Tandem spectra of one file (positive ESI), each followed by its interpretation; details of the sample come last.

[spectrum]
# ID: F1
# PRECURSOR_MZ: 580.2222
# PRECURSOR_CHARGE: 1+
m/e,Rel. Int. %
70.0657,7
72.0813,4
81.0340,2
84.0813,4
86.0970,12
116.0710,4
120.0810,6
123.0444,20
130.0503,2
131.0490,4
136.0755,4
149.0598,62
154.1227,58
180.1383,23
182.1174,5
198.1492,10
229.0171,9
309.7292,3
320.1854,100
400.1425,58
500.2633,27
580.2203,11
Candidate ion formulas, none certain: C28H40NO8P2+ (94% of fragment height). Low-mass fragments fit 154.1227 C9H16NO+, 123.0444 C7H7O2+, 120.0810 C8H10N+, 86.0970 C5H12N+, 70.0657 C4H8N+. Eluted at 3.3 min.

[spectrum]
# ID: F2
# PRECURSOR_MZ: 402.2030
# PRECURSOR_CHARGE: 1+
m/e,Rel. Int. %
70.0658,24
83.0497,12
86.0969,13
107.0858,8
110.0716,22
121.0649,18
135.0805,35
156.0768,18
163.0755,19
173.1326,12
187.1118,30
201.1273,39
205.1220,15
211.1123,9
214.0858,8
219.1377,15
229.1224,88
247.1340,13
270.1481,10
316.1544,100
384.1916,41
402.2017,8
Candidate ion formulas, none certain: C21H28N3O5+ (92% of fragment height). Low-mass fragments fit 173.1326 C13H17+, 156.0768 C6H10N3O2+, 135.0805 C9H11O+, 121.0649 C8H9O+, 110.0716 C5H8N3+, 107.0858 C8H11+, 86.0969 C5H12N+, 83.0497 C5H7O+. Possible markers: 110.0716 (histidine immonium). Eluted at 3.3 min.

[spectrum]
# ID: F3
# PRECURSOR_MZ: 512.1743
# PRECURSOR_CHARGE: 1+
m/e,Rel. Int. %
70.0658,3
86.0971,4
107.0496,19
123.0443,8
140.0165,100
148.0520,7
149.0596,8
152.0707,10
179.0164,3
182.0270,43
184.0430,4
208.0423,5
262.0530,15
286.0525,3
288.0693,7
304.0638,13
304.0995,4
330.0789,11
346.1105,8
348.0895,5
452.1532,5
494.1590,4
Candidate ion formulas, none certain: C27H30NO7S+ (91% of fragment height). Low-mass fragments fit 152.0707 C8H10NO2+, 123.0443 C7H7O2+, 107.0496 C7H7O+. Eluted at 3.3 min.

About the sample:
Organism: Homo sapiens
MS platform: Q Exactive
Study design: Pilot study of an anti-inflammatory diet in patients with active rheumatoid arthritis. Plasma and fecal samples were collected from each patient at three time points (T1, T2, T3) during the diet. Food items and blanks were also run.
Material: feces
Clinical group: rheumatoid arthritis
Time: visit T1
Treatment: anti-inflammatory diet
Extract: methanol-water (1:1)
Method: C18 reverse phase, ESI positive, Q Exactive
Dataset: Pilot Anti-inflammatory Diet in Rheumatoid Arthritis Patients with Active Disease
